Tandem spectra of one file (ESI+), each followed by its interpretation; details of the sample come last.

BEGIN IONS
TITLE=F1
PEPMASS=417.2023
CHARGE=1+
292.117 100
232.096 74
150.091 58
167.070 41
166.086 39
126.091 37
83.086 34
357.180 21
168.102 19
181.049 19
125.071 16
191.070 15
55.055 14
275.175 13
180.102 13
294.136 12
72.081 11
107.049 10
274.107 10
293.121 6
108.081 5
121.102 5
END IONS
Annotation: Tentative composition C22H29N2O6+. Estimated probability 0.56. Elutes at 237 s.

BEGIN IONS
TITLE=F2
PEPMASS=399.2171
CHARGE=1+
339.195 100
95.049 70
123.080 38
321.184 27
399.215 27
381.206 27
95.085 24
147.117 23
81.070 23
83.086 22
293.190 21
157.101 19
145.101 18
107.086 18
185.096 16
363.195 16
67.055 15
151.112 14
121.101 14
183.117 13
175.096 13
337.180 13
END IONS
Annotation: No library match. Formula: undetermined. Mass differences fit H2O to 381.206. Small ions: 157.101 C12H13+, 147.117 C11H15+, 145.101 C11H13+, 123.080 C8H11O+, 95.085 C7H11+, 95.049 C6H7O+, 83.086 C6H11+, 81.070 C6H9+. Elutes at 242 s.

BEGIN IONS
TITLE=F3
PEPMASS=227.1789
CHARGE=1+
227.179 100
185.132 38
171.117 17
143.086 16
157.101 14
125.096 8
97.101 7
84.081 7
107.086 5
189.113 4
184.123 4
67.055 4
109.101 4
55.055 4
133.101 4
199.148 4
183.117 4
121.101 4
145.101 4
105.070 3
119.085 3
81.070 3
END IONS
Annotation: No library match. Formula: undetermined. Mass differences fit C3H6 to 185.132, C4H8 to 171.117. Small ions: 171.117 C13H15+, 157.101 C12H13+, 143.086 C11H11+, 109.101 C8H13+, 107.086 C8H11+, 97.101 C7H13+, 67.055 C5H7+, 55.055 C4H7+. Elutes at 245 s.

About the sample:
Organism or sample type: Homo sapiens
Instrument: Q Exactive
Time: visit 2
Extract: ethanol-water (9:1)
Method: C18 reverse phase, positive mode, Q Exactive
Material: stool
Treatment: baseline (normal sleep)
Project: ONR Primary - Stool
